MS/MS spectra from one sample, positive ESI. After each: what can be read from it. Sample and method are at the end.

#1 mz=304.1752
115.076 / 8 C6H11O2+
117.068 / 5
125.060 / 100 C7H9O2+
126.063 / 13
127.051 / 9
132.102 / 12 C6H14NO2+
143.070 / 12 C7H11O3+
143.119 / 13
144.103 / 9 C7H14NO2+
172.075 / 9 C11H10NO+
179.066 / 6
209.080 / 6 C11H13O4+ loss of C3H13NO2
240.136 / 6
244.098 / 9
262.103 / 7
286.107 / 5
290.095 / 7
304.175 / 44 C14H26NO6+ precursor
-> Probably CAR 7:1;O2, C14H25NO6, as [M+H]+. This scan alone may not settle the call. Elutes at 2.0 min. CE 15.

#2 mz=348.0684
131.062 / 12
133.077 / 15
144.013 / 11
145.052 / 11
151.076 / 8 C9H11O2+
156.065 / 8 C7H10NO3+
157.062 / 9 C9H10NaO+
160.991 / 15
172.035 / 25
172.041 / 14 C10H6NO2+
176.070 / 100
176.075 / 14
186.077 / 9 C8H12NO4+
190.020 / 16
225.118 / 10
244.120 / 8
257.101 / 9
313.124 / 13
-> C14H15NNaO8+; most likely C14H15NO8 as [M+Na]+. No structure assigned. This scan alone may not settle the call. Elutes at 2.0 min. CE 15.

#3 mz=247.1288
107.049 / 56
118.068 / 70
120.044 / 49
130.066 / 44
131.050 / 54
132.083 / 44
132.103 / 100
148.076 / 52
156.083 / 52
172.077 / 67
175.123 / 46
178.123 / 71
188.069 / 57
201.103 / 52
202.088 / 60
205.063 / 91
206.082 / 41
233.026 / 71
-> Tentative composition C10H19N2O5+. This scan alone may not settle the call. Some main peaks are unassigned, so the spectrum may be mixed. Elutes at 2.0 min. CE 15.

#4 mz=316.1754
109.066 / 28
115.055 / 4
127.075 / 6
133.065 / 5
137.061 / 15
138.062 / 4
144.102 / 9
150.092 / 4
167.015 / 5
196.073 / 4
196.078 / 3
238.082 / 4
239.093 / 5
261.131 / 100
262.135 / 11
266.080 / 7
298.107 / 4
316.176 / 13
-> Tentative composition C15H26NO6+. Elutes at 2.1 min. CE 15.

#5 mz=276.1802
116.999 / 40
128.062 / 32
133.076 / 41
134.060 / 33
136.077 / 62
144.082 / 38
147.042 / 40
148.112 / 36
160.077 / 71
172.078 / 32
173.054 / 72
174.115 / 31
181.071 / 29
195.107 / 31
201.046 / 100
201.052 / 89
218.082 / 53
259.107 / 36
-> Tentative composition C13H26NO5+. This spectrum alone may not be enough to confirm it. Some main peaks are unassigned, so the spectrum may be mixed. Elutes at 2.1 min. CE 15.

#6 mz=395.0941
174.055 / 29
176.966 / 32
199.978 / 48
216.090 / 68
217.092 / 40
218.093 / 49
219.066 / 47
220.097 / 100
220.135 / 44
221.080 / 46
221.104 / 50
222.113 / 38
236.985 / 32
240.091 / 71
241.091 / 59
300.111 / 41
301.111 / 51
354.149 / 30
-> Tentative composition C16H20NaO10+. This scan alone may not settle the call. Some main peaks are unassigned, so the spectrum may be mixed. Elutes at 2.2 min. CE 15.

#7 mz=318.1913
101.023 / 15 C4H5O3+
103.053 / 6 C8H7+
111.082 / 47 C7H11O+
115.077 / 6
121.065 / 28 C8H9O+
129.091 / 8 C7H13O2+
130.068 / 5
139.076 / 73 C8H11O2+
140.080 / 6
141.019 / 9 C6H5O4+
143.070 / 44 C7H11O3+
144.103 / 58 C7H14NO2+
145.106 / 9
157.086 / 43 C8H13O3+
226.025 / 5
241.044 / 19
241.108 / 21 C12H17O5+ loss of C3H11NO
318.191 / 100 C15H28NO6+ precursor
-> Probably CAR 8:1;O2, C15H27NO6, as [M+H]+. Elutes at 2.2 min. CE 15.

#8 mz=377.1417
118.065 / 3
145.077 / 8 C9H9N2+
170.072 / 9 C10H8N3+
172.087 / 47 C10H10N3+
173.090 / 5
198.066 / 37 C11H8N3O+
199.069 / 4
200.081 / 6 C11H10N3O+
243.088 / 100
244.091 / 15
359.134 / 4
377.144 / 35 C17H21N4O6+ precursor
-> [M+H]+ of C17H20N4O6; best candidate, uncertain: Riboflavin, Cc1cc2nc3c(=O)[nH]c(=O)nc-3n(CC(O)C(O)C(O)CO)c2cc1C. Class: Pteridines and derivatives. This scan alone may not settle the call. Elutes at 2.2 min. CE 15.
Candidates for C17H20N4O6 [M+H]+, with the chance of each: 0.57 Riboflavin, Cc1cc2nc3c(=O)[nH]c(=O)nc-3n(CC(O)C(O)C(O)CO)c2cc1C; 0.07 Cc1cc2nc(-c3nnco3)c(=O)n(CC(O)C(O)C(O)CO)c2cc1C; 0.06 Cc1cc2nc3[nH]c(=O)n(CC(O)C(O)C(O)CO)c(=O)c3nc2cc1C; 0.04 Cc1cc2nc3c(=O)[nH]c(=O)[nH]c3nc2cc1CCC(O)C(O)C(O)CO; 0.03 Cc1cccc2c1nc1c(=O)n(C)c(=O)nc-1n2CC(O)C(O)C(O)CO; 0.23 none of these

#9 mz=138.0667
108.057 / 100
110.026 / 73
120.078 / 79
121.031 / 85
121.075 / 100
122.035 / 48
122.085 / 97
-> Ion formula C6H8N3O+; adduct and structure open. This scan alone may not settle the call. Some main peaks are unassigned, so the spectrum may be mixed. Elutes at 2.2 min. CE 15.

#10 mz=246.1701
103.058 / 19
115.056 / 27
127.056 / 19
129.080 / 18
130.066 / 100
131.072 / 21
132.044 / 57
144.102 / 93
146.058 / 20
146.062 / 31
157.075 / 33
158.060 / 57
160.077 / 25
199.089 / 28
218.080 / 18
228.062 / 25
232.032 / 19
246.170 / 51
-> Tentative composition C12H24NO4+. This scan alone may not settle the call. Some main peaks are unassigned, so the spectrum may be mixed. Elutes at 2.3 min. CE 15.

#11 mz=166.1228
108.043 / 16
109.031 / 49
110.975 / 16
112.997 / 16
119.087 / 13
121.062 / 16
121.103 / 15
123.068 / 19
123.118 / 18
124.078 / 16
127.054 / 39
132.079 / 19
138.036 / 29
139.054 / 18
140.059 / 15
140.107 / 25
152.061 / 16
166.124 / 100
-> Tentative composition C10H16NO+. This scan alone may not settle the call. Some main peaks are unassigned, so the spectrum may be mixed. Elutes at 2.3 min. CE 15.

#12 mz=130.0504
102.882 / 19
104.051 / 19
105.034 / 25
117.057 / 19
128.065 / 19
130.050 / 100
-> Tentative composition C5H8NO3+. This scan alone may not settle the call. Elutes at 2.3 min. CE 15.

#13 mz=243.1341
102.048 / 5
105.070 / 6 C8H9+
108.045 / 6 C6H6NO+
123.027 / 6
129.076 / 6
130.048 / 7
130.066 / 6 C9H8N+
136.076 / 100 C8H10NO+
142.067 / 7
146.006 / 6
157.065 / 8
158.100 / 6
169.078 / 12
170.062 / 6
182.094 / 6
186.057 / 5
187.088 / 5
214.085 / 9
-> Tentative composition C11H19N2O4+. This spectrum alone may not be enough to confirm it. Elutes at 2.4 min. CE 15.

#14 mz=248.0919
115.052 / 6
117.034 / 81 C8H5O+
119.067 / 7
125.061 / 10
130.050 / 100 C5H8NO3+
132.080 / 12 C9H10N+
134.035 / 6
136.073 / 17
136.078 / 34
137.077 / 6
145.029 / 62 C9H5O2+
177.054 / 39 C10H9O3+ loss of C3H5NO
177.090 / 14 C11H13O2+ loss of C2HNO2
179.082 / 6
182.116 / 9
185.071 / 7
186.076 / 6
204.100 / 9
-> Tentative composition C13H14NO4+. Elutes at 2.4 min. CE 15.

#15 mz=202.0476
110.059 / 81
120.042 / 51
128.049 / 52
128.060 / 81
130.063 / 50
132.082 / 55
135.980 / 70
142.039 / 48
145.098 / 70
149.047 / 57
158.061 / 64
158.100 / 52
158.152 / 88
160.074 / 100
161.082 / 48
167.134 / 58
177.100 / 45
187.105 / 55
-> Tentative composition C9H9NNaO3+. This ion alone may not settle the call. Some main peaks are unassigned, so the spectrum may be mixed. Elutes at 2.4 min. CE 15.

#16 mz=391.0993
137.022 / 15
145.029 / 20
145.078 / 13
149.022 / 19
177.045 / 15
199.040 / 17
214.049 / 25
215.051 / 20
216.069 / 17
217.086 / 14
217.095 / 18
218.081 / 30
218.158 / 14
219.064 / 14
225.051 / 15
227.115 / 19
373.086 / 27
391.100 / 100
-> Tentative composition C17H20NaO9+. This scan alone may not settle the call. Elutes at 2.5 min. CE 15.

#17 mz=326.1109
105.068 / 15
107.050 / 36 C7H7O+
108.047 / 17
109.029 / 16 C6H5O2+
123.054 / 18 C6H7N2O+
137.097 / 21 C9H13O+
144.103 / 21 C7H14NO2+
147.082 / 49
151.049 / 18 C5H8N2NaO2+
164.070 / 20 C9H10NO2+
165.055 / 30 C9H9O3+
165.090 / 38
181.134 / 16
280.112 / 18
281.085 / 26
309.079 / 16
309.088 / 17
326.109 / 100 C15H17N3NaO4+ precursor
-> Ion formula C15H17N3NaO4+; adduct and structure open. Class: Carboxylic acids and derivatives. This scan alone may not settle the call. Elutes at 2.5 min. CE 15.

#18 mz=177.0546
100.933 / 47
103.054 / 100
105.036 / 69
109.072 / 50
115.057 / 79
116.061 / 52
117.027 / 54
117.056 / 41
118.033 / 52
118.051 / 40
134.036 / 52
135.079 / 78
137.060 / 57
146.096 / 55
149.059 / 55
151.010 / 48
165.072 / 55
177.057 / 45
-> Tentative composition C10H9O3+. Some main peaks are unassigned, so the spectrum may be mixed. Elutes at 2.5 min. CE 15.

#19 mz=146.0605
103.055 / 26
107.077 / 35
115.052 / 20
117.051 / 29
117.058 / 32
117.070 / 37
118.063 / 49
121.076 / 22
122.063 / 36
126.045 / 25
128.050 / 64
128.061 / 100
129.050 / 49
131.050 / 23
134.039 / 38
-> Tentative composition C9H8NO+. Some main peaks are unassigned, so the spectrum may be mixed. Elutes at 2.6 min. CE 15.

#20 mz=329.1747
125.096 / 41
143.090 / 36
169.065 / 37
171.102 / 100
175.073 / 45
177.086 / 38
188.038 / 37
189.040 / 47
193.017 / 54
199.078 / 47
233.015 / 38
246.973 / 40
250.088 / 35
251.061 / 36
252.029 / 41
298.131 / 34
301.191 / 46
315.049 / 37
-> Tentative composition C20H25O4+. Some main peaks are unassigned, so the spectrum may be mixed. Elutes at 2.6 min. CE 15.

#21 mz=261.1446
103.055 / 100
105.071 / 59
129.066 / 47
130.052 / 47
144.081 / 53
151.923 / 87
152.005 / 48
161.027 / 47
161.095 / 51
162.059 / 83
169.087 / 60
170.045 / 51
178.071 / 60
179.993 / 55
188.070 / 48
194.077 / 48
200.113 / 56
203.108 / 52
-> Ion formula C11H21N2O5+; adduct and structure open. This scan alone may not settle the call. Some main peaks are unassigned, so the spectrum may be mixed. Elutes at 2.6 min. CE 15.

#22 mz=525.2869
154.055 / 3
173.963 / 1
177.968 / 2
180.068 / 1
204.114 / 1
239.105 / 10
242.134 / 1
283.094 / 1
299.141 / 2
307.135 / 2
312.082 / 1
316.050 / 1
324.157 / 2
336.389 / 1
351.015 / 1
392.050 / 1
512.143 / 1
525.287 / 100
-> Ion formula C22H46NaO12+; adduct and structure open. This ion alone may not settle the call. Elutes at 2.7 min. CE 15.

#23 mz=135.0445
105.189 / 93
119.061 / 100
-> Tentative composition C8H7O2+. This scan alone may not settle the call. Elutes at 2.7 min. CE 15.

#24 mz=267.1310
105.070 / 11 C8H9+
117.056 / 12 C5H9O3+
119.048 / 15 C8H7O+
130.051 / 100 C5H8NO3+
130.065 / 21 C9H8N+
140.002 / 17
154.065 / 11
158.059 / 12
165.021 / 19
179.119 / 13 C10H15N2O+ loss of CH5NaO3
180.081 / 21
180.877 / 14
193.104 / 13
196.078 / 11
207.067 / 15
238.089 / 15
257.858 / 16
267.132 / 16 C11H20N2NaO4+ precursor
-> [M+Na]+ of C11H20N2O4; a weak lead is hexanoylglutamine, CCCCCC(=O)NC(CCC(N)=O)C(=O)O or something close to it. This scan alone may not settle the call. Elutes at 2.7 min. CE 15.
Candidates for C11H20N2O4 [M+Na]+, with the chance of each: 0.31 hexanoylglutamine, CCCCCC(=O)NC(CCC(N)=O)C(=O)O; 0.04 isocaproylglutamine, CC(C)CCC(=O)NC(CCC(N)=O)C(=O)O; 0.65 none of these

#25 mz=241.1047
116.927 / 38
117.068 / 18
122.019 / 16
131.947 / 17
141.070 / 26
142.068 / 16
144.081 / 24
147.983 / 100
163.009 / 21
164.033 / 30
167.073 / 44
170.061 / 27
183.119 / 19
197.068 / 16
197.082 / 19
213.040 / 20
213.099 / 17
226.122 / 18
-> By mass alone: 144.081 C10H10N+, 141.070 C11H9+. Elutes at 2.8 min. CE 15.

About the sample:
Acquired on: Waters SYNAPT G2-S
